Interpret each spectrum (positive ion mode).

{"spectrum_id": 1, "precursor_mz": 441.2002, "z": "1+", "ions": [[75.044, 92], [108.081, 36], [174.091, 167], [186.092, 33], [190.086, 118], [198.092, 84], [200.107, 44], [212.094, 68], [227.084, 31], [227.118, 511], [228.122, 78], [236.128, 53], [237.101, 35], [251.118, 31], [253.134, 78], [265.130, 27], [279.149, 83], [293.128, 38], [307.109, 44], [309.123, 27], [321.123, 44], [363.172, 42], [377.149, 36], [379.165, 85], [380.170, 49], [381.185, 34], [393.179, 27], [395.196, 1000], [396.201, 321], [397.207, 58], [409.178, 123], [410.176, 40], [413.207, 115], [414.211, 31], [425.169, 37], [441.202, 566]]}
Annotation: Losses from the precursor: CO to 413.207, CH2O2 to 395.196. Small ions: 75.044 C3H7O2+. No formula scored well. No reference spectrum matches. RT 20.1 min.

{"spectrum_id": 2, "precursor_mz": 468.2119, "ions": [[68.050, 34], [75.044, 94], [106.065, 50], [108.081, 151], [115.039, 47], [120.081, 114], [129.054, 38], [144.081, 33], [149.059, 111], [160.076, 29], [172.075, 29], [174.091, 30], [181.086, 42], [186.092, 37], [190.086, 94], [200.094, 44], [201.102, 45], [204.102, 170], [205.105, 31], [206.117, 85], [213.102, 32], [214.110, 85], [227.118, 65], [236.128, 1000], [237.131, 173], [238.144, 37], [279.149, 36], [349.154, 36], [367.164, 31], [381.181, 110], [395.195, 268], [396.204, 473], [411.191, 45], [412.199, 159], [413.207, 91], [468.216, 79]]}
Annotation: Small ions: 120.081 C8H10N+, 108.081 C7H10N+, 75.044 C3H7O2+. Candidate ion formulas, none certain: C25H30N3O6+ 0.28. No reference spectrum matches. RT 20.1 min.

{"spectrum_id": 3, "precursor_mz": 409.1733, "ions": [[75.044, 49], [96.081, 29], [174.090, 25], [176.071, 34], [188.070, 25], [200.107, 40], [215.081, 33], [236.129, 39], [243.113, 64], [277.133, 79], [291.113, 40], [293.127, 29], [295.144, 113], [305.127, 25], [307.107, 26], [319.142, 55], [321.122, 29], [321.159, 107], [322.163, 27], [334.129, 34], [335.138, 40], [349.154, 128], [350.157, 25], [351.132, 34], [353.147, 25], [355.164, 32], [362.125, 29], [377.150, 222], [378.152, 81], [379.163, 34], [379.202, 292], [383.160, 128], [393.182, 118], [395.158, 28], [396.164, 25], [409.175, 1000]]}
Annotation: Losses from the precursor: CH2O to 379.163, C5H8O4 to 277.133. Small ions: 96.081 C6H10N+, 75.044 C3H7O2+. No formula scored well. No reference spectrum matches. RT 20.2 min.

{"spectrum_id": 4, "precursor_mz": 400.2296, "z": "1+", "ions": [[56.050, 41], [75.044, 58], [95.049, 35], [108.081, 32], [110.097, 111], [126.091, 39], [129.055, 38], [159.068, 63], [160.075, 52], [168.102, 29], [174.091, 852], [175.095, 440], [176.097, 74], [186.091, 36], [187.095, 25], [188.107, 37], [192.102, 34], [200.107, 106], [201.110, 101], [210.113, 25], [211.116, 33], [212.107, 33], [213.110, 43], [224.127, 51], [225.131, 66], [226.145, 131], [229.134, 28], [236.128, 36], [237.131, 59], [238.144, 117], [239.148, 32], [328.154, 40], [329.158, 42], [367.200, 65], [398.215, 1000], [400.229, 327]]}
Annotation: Ion formula C23H31N2O4+; adduct and structure open. What was isolated is the M+1 isotope of that ion. RT 20.2 min.

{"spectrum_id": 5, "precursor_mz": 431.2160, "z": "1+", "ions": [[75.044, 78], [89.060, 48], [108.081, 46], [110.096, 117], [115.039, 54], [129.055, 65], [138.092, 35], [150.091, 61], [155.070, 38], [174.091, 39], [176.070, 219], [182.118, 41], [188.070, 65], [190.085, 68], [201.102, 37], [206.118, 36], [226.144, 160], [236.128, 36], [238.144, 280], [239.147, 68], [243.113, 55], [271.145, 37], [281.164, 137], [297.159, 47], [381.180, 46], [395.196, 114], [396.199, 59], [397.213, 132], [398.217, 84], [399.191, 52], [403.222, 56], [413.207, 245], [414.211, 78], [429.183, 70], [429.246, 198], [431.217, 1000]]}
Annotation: Tentative composition C23H31N2O6+. RT 20.2 min.
Peaks:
m/z 431.217 C23H31N2O6+ (precursor)
m/z 413.207 C23H29N2O5+
m/z 403.222 C22H31N2O5+
m/z 399.191 C22H27N2O5+
m/z 395.196 C23H27N2O4+
m/z 381.180 C22H25N2O4+
m/z 297.159 C18H21N2O2+
m/z 281.164 C18H21N2O+
m/z 271.145 C16H19N2O2+
m/z 243.113 C14H15N2O2+
m/z 238.144 C13H20NO3+
m/z 236.128 C13H18NO3+
m/z 226.144 C12H20NO3+
m/z 206.118 C12H16NO2+
m/z 201.102 C12H13N2O+
m/z 190.085 C11H12NO2+
m/z 188.070 C11H10NO2+
m/z 182.118 C10H16NO2+
m/z 176.070 C10H10NO2+
m/z 174.091 C11H12NO+
m/z 155.070 C8H11O3+
m/z 150.091 C9H12NO+
m/z 138.092 C8H12NO+
m/z 129.055 C6H9O3+
m/z 115.039 C5H7O3+
m/z 110.096 C7H12N+
m/z 108.081 C7H10N+
m/z 75.044 C3H7O2+

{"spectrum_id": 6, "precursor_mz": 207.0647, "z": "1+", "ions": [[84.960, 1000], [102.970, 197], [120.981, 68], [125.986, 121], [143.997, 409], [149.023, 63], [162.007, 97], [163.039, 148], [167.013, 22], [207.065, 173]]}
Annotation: Likely calcium adduct ion: CaC5H15N2O4+. RT 20.9 min.

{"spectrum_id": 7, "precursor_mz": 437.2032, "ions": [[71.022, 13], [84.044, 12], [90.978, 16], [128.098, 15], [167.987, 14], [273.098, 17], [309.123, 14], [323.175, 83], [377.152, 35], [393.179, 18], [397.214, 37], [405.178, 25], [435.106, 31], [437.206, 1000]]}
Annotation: Tentatively 7-Hydroxymitragynine, CCC1CN2CCC3(O)C(=Nc4cccc(OC)c43)C2CC1C(=COC)C(=O)OC or a related isomer (C23H30N2O5, [M+Na]+). This ion alone may not settle the call. RT 20.9 min.
Peaks:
m/z 437.206 C23H30N2NaO5+ (precursor)
m/z 405.178 C22H26N2NaO4+
m/z 397.214 C23H29N2O4+
m/z 323.175 C20H23N2O2+
m/z 273.098 C13H16NNaO4+•
m/z 84.044 C4H6NO+

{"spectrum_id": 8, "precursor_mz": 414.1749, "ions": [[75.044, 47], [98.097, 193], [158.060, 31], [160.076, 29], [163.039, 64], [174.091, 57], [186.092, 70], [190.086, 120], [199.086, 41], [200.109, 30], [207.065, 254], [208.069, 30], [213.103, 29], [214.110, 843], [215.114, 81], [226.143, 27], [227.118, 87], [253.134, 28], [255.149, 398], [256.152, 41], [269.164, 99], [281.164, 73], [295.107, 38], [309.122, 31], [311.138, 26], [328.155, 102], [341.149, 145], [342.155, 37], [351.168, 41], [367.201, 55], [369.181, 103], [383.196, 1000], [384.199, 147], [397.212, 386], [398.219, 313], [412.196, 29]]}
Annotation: Likely calcium adduct ion: CaC17H32N3O4S+. RT 20.9 min.

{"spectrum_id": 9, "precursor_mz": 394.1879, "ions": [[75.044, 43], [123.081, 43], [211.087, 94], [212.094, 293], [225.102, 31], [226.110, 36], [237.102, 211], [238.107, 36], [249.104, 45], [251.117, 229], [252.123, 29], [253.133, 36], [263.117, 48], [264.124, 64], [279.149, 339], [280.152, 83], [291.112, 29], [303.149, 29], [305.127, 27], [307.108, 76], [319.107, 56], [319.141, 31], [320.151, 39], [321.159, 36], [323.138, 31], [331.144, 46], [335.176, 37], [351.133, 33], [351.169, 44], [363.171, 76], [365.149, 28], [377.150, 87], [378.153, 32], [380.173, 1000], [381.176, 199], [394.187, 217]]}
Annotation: Tentative composition C21H24N5O3+. RT 20.9 min.
Peaks:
m/z 394.187 C21H24N5O3+ (precursor)
m/z 380.173 C20H22N5O3+
m/z 319.107 C19H15N2O3+
m/z 307.108 C18H15N2O3+
m/z 279.149 C18H19N2O+
m/z 264.124 C15H14N5+
m/z 263.117 C17H15N2O+
m/z 251.117 C16H15N2O+
m/z 237.102 C15H13N2O+
m/z 211.087 C13H11N2O+
m/z 123.081 C8H11O+
m/z 75.044 C3H7O2+

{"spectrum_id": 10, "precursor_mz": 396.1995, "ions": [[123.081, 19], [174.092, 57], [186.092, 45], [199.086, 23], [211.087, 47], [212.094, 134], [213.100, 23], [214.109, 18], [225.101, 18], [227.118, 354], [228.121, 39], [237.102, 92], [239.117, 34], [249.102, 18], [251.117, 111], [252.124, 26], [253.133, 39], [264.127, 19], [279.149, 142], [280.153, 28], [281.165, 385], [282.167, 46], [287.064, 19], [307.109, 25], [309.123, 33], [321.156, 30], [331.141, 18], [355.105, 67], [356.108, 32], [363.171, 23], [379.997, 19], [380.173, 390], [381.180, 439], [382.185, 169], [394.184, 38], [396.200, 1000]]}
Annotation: Likely formula C23H26N2O4 ([M+H]+, ion C23H27N2O4+). What was isolated is the M+1 isotope of that ion. RT 20.9 min.

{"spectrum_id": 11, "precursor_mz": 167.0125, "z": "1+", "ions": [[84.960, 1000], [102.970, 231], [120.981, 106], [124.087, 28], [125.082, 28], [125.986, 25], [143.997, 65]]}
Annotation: Reads as inorganic or metal-containing ion. RT 21.5 min.

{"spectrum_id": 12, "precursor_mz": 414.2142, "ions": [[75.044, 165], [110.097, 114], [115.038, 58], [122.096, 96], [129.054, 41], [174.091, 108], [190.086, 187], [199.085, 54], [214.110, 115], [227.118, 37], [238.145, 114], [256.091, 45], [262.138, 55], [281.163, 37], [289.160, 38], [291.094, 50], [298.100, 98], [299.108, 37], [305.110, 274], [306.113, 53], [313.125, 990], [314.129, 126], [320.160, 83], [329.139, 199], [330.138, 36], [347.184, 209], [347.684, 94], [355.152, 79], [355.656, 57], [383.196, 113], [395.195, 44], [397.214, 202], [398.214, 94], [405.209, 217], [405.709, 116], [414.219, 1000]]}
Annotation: Small ions: 122.096 C8H12N+, 115.038 C5H7O3+, 110.097 C7H12N+, 75.044 C3H7O2+. No formula scored well. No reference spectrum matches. RT 21.5 min.

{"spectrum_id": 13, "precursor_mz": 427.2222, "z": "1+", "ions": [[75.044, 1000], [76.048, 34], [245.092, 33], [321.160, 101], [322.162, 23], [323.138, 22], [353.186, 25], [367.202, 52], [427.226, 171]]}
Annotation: Candidate ion formulas, none certain: C24H31N2O5+ 0.69. Top candidate: [M+H]+ of C24H30N2O5. Under C24H31N2O5+: peaks explained: 367.202 C22H27N2O3+, 321.160 C20H21N2O2+, 75.044 C3H7O2+. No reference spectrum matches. RT 21.6 min.

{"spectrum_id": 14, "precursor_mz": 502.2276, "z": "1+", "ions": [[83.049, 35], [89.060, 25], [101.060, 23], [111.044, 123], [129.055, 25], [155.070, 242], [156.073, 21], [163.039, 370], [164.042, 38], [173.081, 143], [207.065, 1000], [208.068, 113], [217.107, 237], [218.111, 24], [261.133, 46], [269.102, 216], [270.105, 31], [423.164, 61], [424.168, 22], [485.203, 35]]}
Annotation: No formula scored well. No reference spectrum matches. RT 21.6 min.

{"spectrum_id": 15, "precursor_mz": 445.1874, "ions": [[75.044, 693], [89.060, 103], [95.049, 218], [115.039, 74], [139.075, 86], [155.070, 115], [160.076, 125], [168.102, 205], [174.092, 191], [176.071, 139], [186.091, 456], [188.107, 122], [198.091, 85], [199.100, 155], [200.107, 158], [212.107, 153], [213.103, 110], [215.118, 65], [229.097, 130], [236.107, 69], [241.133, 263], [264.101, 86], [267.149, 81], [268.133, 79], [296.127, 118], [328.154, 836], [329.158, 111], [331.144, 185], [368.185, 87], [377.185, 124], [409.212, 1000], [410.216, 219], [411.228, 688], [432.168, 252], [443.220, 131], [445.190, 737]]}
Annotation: Likely formula C24H29ClN2O4 ([M+H]+, ion C24H30ClN2O4+). RT 21.7 min.
Peaks:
m/z 445.190 C24H30ClN2O4+ (precursor)
m/z 409.212 C24H29N2O4+
m/z 377.185 C23H25N2O3+
m/z 368.185 C22H26NO4+
m/z 328.154 C19H22NO4+
m/z 296.127 C18H18NO3+
m/z 236.107 C16H14NO+
m/z 229.097 C13H13N2O2+
m/z 215.118 C13H15N2O+
m/z 213.103 C13H13N2O+
m/z 212.107 C14H14NO+
m/z 200.107 C13H14NO+
m/z 199.100 C10H16ClN2+
m/z 198.091 C13H12NO+
m/z 188.107 C12H14NO+
m/z 186.091 C12H12NO+
m/z 176.071 C10H10NO2+
m/z 174.092 C11H12NO+
m/z 168.102 C9H14NO2+
m/z 160.076 C10H10NO+
m/z 155.070 C8H11O3+
m/z 139.075 C8H11O2+
m/z 115.039 C5H7O3+
m/z 95.049 C6H7O+
m/z 75.044 C3H7O2+

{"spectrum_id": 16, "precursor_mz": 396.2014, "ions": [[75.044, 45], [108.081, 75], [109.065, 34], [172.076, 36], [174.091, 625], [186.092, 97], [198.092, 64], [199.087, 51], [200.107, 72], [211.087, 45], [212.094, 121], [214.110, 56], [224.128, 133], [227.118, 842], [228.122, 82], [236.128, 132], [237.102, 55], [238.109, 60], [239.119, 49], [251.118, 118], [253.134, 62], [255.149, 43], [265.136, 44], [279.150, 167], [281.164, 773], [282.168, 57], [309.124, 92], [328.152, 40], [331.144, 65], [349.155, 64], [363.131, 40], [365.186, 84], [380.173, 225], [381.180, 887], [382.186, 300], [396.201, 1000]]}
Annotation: Tentative composition C23H27N2O4+. What was isolated is the M+1 isotope of that ion. RT 22.3 min.

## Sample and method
Organism or sample type: Mitragyna speciosa
Mass spectrometer: Q Exactive Plus
Strain: red vein
Method: positive mode, Q Exactive Plus
Material: leaf
Project: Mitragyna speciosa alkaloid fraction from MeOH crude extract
